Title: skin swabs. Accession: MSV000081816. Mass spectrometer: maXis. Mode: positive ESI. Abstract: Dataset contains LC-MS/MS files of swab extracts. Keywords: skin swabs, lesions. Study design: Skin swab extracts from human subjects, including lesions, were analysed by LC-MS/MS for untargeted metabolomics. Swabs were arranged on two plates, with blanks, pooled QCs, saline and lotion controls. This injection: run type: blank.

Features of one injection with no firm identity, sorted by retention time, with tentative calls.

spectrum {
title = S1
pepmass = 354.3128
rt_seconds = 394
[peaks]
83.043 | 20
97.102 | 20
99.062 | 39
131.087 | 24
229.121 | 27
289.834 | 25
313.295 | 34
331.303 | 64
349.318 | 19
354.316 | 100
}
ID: Ion formula probably C23H41NNa+. Another ion of the same compound would help confirm this. Some main peaks are unassigned, so the spectrum may be mixed.

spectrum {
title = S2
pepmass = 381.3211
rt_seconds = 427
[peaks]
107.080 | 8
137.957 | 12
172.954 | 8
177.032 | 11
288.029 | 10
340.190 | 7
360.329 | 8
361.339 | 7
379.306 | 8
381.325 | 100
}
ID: By mass alone: 107.080 C3H11N2O2+. No formula scored well. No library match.

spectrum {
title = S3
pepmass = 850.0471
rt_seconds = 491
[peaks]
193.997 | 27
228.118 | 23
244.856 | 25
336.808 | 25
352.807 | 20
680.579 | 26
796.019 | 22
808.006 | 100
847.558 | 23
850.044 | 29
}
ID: Losses from the precursor: C3H6 to 808.006, 3 H2O to 796.019. No formula scored well. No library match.
